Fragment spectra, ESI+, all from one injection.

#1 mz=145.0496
(85.0286,100) [C4H5O2+]
(122.0193,48)
(97.0286,41) [C5H5O2+]
(84.9599,29)
(81.0146,15)
(81.0337,12) [C5H5O+]
(109.0285,11) [C6H5O2+]
(121.9661,9)
(90.0199,7)
(85.9633,7)
(99.0441,7) [C5H7O2+]
(127.0390,6) [C6H7O3+]
(145.0499,4) [C6H9O4+ precursor]
(97.0076,4)
(102.9704,2)
Annotation: Ion formula probably C6H9O4+. Possibly formed in the source. (p = 0.90). Retention time: 246 s.

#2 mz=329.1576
(329.1559,100) [C14H26NaO7+ precursor]
(197.0787,96) [C8H14NaO4+]
(136.0759,38)
(183.0627,35) [C7H12NaO4+]
(123.0416,23) [C5H8NaO2+]
(137.0571,12) [C6H10NaO2+]
(255.1207,12) [C11H20NaO5+]
(181.0830,8) [C8H14NaO3+]
(138.0656,6)
(264.8733,6)
(282.8873,6)
Annotation: Ion formula probably C14H26NaO7+. (p = 0.72). Retention time: 360 s.

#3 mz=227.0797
(227.0791,100) [C11H12N2NaO2+ precursor]
(90.9767,33)
(210.0525,32) [C11H9NNaO2+]
(96.0056,30) [C2H3NNaO2+]
(182.0578,24) [C10H9NNaO+]
(109.0761,24) [C6H9N2+]
(209.0922,19)
(191.0814,17) [C10H11N2O2+]
(163.0871,13) [C9H11N2O+]
(181.1332,8)
(135.0913,7) [C8H11N2+]
(208.9431,6)
(209.1282,5)
(195.0760,5)
(185.9282,5)
(149.0711,5) [C8H9N2O+]
(125.0702,5) [C6H9N2O+]
(203.9383,4)
Annotation: C11H12N2NaO2+; most likely C11H12N2O2 as [M+Na]+. No structure assigned. (p = 0.85). Retention time: 224 s.
Structure candidates for C11H12N2O2 [M+Na]+, most likely first: Tryptophan, NC(Cc1c[nH]c2ccccc12)C(=O)O, p=39% | something else, p=61%

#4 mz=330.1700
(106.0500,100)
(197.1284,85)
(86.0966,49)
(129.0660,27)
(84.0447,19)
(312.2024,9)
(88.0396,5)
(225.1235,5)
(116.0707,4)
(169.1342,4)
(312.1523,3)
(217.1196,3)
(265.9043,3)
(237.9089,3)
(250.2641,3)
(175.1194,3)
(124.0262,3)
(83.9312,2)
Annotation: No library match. No confident formula. Fragments with one fitting formula: 106.0500 C3H8NO3+, 86.0966 C5H12N+, 84.0447 C4H6NO+. Often a marker: 86.0966 (leucine or isoleucine immonium), 84.0447 (glutamate or glutamine fragment); isomers are possible. Retention time: 267 s.

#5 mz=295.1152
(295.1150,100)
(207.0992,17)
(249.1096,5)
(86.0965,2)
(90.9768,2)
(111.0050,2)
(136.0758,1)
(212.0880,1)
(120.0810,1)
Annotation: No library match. Ranked ion formulas (unconfirmed): C11H23N2O3S2+ 0.58. Top candidate: [M+H]+ of C11H22N2O3S2. Under C11H23N2O3S2+: fragments: 249.1096 C10H21N2OS2+, 207.0992 C8H19N2S2+, 136.0758 C8H10NO+, 120.0810 C8H10N+, 86.0965 C5H12N+. Neutral losses: CH2O2 to 249.1096. Retention time: 363 s.

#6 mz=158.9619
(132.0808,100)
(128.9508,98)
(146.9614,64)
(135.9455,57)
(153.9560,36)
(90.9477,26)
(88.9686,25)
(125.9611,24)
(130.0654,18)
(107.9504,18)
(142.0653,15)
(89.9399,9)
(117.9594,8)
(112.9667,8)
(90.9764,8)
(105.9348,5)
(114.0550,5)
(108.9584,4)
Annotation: Likely inorganic or metal-containing ion. (p = 0.80). Retention time: 226 s.

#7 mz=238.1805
(238.1803,100) [C14H24NO2+ precursor]
(193.1223,41) [C12H17O2+]
(137.0597,33) [C8H9O2+]
(120.0808,18) [C8H10N+]
(182.1178,11) [C10H16NO2+]
(192.1020,6)
(175.1120,6) [C12H15O+]
(165.1273,4) [C11H17O+]
(223.1569,4)
(151.0753,3) [C9H11O2+]
(147.1168,3) [C11H15+]
(137.1323,1)
(125.0595,1)
(151.1119,1)
Annotation: C14H24NO2+; most likely C14H23NO2 as [M+H]+. No structure assigned. (p = 0.74). Retention time: 393 s.

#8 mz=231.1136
(231.1133,100) [C13H15N2O2+ precursor]
(83.0606,33) [C4H7N2+]
(131.0492,12) [C9H7O+]
(103.0544,11) [C8H7+]
(181.0975,10) [C9H13N2O2+]
(86.0968,9)
(107.0494,6) [C7H7O+]
(174.0022,2)
(183.1028,1)
(79.0547,1)
(185.0187,1)
(149.0601,1)
(141.0281,1)
Annotation: Ion formula probably C13H15N2O2+. The call may need more than this one scan. (p = 0.62). Retention time: 332 s.
Structure candidates for C13H14N2O2 [M+H]+, most likely first: 2-(4-methylimidazol-1-yl)-3-phenylpropanoic acid, Cc1cn(C(Cc2ccccc2)C(=O)O)cn1, p=22% | 2-(5-methylimidazol-1-yl)-3-phenylpropanoic acid, Cc1cncn1C(Cc1ccccc1)C(=O)O, p=6% | 2-(2-methylimidazol-1-yl)-3-phenylpropanoic acid, Cc1nccn1C(Cc1ccccc1)C(=O)O, p=4% | something else, p=68%

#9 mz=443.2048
(114.0914,100) [C6H12NO+]
(323.1601,46) [C16H23N2O5+]
(86.0966,12) [C5H12N+]
(182.0813,12) [C9H12NO3+]
(281.1503,10) [C14H21N2O4+]
(359.1597,8) [C19H23N2O5+]
(224.0914,8) [C11H14NO4+]
(277.1546,7) [C15H21N2O3+]
(150.0914,6) [C9H12NO+]
(165.0547,6) [C9H9O3+]
(136.0756,5) [C8H10NO+]
(305.1507,4)
(216.1237,2)
Annotation: C20H31N2O9+; most likely C20H30N2O9 as [M+H]+. No structure assigned. Class: Carboxylic acids and derivatives. (p = 0.75). Retention time: 320 s.

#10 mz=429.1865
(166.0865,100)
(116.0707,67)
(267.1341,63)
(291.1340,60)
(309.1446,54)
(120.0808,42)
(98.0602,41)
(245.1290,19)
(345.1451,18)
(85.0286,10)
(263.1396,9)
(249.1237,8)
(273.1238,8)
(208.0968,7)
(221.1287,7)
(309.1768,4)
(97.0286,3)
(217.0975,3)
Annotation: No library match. Ranked ion formulas (unconfirmed): C19H29N2O9+ 0.20. Neutral losses: C6H10O5 to 267.1341. Fragments with one fitting formula: 120.0808 C8H10N+, 116.0707 C5H10NO2+, 85.0286 C4H5O2+. Often a marker: 120.0808 (phenylalanine immonium); isomers are possible. Retention time: 322 s.

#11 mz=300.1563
(197.1286,100) [C10H17N2O2+]
(86.0966,38) [C5H12N+]
(129.0660,26) [C5H9N2O2+]
(84.0446,21) [C4H6NO+]
(225.1233,12) [C11H17N2O3+]
(76.0395,6) [C2H6NO2+]
(169.1339,4) [C9H17N2O+]
Annotation: C13H22N3O5+; most likely C13H21N3O5 as [M+H]+. No structure assigned. (p = 0.80). Retention time: 293 s.

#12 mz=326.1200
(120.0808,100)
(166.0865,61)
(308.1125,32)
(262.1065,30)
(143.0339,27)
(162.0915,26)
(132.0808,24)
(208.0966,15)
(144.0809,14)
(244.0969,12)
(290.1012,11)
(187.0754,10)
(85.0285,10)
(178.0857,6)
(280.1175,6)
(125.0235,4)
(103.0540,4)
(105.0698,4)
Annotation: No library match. Ranked ion formulas (unconfirmed): C13H21NNaO7+ 0.57. Top candidate: [M+Na]+ of C13H21NO7. Under C13H21NNaO7+: fragment formulas: 308.1125 C13H19NNaO6+, 280.1175 C12H19NNaO5+, 262.1065 C12H17NNaO4+, 208.0966 C11H14NO3+, 187.0754 C12H11O2+, 178.0857 C10H12NO2+, 166.0865 C9H12NO2+, 162.0915 C10H12NO+, 144.0809 C10H10N+, 143.0339 C6H7O4+, 132.0808 C9H10N+, 125.0235 C6H5O3+, 120.0808 C8H10N+, 105.0698 C8H9+, 103.0540 C8H7+, 85.0285 C4H5O2+. Retention time: 433 s.

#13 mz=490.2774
(291.1703,100)
(230.1389,96) [C11H20NO4+]
(263.1757,88) [C15H23N2O2+]
(311.1968,86) [C16H27N2O4+]
(406.2330,64) [C21H32N3O5+]
(198.1128,53) [C10H16NO3+]
(321.1816,37)
(216.1236,34) [C10H18NO4+]
(116.0708,33) [C5H10NO2+]
(212.1280,31) [C11H18NO3+]
(357.2028,30) [C17H29N2O6+]
(329.2076,27) [C16H29N2O5+]
(293.1852,24) [C16H25N2O3+]
(339.1920,23) [C17H27N2O5+]
(248.1497,23) [C11H22NO5+]
(436.2454,12) [C22H34N3O6+]
(86.0968,12) [C5H12N+]
(180.1021,12) [C10H14NO2+]
Annotation: C22H40N3O9+; most likely C22H39N3O9 as [M+H]+. No structure assigned. Class: Carboxylic acids and derivatives. (p = 0.92). Retention time: 314 s.

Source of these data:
Instrument: Q-Exactive
Preparation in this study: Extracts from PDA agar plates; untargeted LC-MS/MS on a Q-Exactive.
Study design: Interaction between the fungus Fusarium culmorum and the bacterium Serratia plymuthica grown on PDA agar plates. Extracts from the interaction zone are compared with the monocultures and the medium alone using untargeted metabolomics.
Run details: medium: PDA agar; run type: medium control
Project: Fusarium - Serratia Interaction
